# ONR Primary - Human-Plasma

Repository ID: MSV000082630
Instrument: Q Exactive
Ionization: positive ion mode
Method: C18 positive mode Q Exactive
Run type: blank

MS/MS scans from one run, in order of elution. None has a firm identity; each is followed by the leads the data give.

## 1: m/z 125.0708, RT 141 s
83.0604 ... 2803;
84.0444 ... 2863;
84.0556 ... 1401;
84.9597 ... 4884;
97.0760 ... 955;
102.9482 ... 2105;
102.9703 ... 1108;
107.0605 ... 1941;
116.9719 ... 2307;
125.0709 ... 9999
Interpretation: Tentative composition C6H9N2O+.

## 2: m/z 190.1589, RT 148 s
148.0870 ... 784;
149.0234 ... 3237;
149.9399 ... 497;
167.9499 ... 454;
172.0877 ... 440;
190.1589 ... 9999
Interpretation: Tentative composition C13H20N+. This ion alone may not settle the call.

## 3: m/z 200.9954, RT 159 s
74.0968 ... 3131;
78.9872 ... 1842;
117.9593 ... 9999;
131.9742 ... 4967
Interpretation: Reads as inorganic or metal-containing ion.

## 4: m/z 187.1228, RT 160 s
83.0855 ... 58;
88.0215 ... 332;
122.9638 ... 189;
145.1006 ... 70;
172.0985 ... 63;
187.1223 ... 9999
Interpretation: Formula: undetermined. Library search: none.

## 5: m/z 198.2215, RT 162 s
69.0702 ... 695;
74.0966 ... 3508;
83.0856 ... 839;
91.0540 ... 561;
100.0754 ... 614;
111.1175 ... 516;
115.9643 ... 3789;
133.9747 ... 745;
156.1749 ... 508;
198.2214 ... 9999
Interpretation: Tentative composition C13H28N+.

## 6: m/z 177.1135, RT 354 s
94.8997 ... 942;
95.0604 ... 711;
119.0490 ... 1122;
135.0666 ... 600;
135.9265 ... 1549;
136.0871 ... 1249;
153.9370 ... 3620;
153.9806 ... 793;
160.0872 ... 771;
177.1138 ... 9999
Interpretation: Tentative composition C9H13N4+. This scan alone may not settle the call.

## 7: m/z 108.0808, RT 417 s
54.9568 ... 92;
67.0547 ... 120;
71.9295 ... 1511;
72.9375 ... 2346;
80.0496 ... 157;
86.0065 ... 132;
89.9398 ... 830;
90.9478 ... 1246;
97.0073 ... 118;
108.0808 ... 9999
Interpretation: Tentative composition C7H10N+.

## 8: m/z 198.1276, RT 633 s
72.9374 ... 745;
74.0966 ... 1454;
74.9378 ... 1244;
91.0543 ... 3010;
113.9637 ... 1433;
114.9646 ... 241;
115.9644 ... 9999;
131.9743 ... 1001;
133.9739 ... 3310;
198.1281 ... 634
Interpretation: Composition C14H16N+; not identified further. Much of the strong signal is not assigned to this ion.

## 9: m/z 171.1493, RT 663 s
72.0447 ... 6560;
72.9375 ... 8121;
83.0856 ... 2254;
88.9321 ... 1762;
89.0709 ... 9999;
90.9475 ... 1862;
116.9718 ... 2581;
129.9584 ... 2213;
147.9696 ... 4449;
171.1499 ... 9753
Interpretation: Tentative composition C9H19N2O+. This spectrum alone may not be enough to confirm it.
